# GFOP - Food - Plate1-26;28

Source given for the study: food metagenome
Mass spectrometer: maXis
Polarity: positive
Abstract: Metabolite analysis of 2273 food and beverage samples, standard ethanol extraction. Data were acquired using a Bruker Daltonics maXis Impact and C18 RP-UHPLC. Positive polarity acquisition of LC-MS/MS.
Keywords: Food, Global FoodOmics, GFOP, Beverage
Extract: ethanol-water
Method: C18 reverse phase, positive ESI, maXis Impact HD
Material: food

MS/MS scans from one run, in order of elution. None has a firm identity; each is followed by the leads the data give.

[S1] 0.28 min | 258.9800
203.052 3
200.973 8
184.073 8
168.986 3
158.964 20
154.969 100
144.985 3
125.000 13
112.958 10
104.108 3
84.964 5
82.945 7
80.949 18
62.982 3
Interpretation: Reads as inorganic or metal-containing ion.

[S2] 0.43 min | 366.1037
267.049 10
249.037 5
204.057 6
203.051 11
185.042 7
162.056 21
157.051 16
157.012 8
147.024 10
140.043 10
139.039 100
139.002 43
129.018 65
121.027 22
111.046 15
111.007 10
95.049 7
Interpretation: Fragments with one fitting formula: 157.051 C8H5N4+, 139.039 C7H7O3+, 111.007 C5H3O3+, 95.049 C6H7O+.

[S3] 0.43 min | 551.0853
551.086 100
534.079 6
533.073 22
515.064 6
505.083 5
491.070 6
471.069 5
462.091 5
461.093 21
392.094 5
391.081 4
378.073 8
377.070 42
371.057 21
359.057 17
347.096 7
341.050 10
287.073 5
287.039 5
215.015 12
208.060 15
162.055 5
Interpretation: Likely formula C18H24O18 ([M+Na]+, ion C18H24NaO18+).

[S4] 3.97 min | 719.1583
323.060 3
313.071 5 C17H13O6+
297.060 5 C13H13O8+
296.063 23
295.060 100 C17H11O5+
182.051 4
181.048 18
163.041 4
139.040 16 C7H7O3+
135.045 8 C8H7O2+
Interpretation: Tentative composition C36H31O16+.

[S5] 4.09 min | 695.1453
695.150 7 C30H31O19+ (precursor)
665.137 14 C29H29O18+
647.108 5
272.064 20
271.060 100 C15H11O5+
Interpretation: Likely formula C30H30O19 ([M+H]+, ion C30H31O19+).
Possible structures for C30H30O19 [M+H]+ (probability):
  Apigenin 7-glucuronide-4'-(6''-malonylglucoside), O=C(O)CC(=O)OCC1OC(Oc2ccc(-c3cc(=O)c4c(O)cc(OC5OC(C(=O)O)C(O)C(O)C5O)cc4o3)cc2)C(O)C(O)C1O 30%
  O=C(O)CC(=O)OCC1OC(Oc2cc(O)c3c(=O)cc(-c4ccc(OC5OC(C(=O)O)C(O)C(O)C5O)cc4)oc3c2)C(O)C(O)C1O (in silico) 3%
  none of these 67%

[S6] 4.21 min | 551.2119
325.090 8
308.080 4
307.081 16 C15H15O7+
287.063 5
272.065 6
271.060 51 C15H11O5+
164.043 14
163.039 100 C9H7O3+
145.030 4
135.045 5 C8H7O2+
Interpretation: Likely formula C27H34O12 ([M+H]+, ion C27H35O12+).
Possible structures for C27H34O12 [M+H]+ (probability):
  O=C(O)CC1CCC(=O)C1CC=CCCOC1OC(COC(=O)C=Cc2ccc(O)c(O)c2)C(O)C(O)C1O 35%
  none of these 65%

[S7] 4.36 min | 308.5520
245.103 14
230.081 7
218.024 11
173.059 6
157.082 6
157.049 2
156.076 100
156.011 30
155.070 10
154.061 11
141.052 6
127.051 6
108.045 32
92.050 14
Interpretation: Fragments with one fitting formula: 108.045 C6H6NO+, 92.050 C6H6N+.

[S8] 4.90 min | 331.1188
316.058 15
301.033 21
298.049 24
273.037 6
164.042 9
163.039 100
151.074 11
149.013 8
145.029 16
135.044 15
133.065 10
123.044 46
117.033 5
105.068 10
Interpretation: Fragments with one fitting formula: 123.044 C7H7O2+.

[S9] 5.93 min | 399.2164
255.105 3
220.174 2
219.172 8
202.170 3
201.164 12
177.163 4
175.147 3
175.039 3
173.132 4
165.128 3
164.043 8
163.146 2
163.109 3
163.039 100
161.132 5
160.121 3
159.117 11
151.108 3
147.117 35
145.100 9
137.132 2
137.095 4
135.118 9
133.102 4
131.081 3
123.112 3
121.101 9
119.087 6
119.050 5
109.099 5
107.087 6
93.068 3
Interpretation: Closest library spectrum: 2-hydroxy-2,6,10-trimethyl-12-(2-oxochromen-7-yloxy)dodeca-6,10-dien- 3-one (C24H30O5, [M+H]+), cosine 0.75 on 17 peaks; too weak to name it. Fragments with one fitting formula: 159.117 C12H15+, 147.117 C11H15+, 121.101 C9H13+.
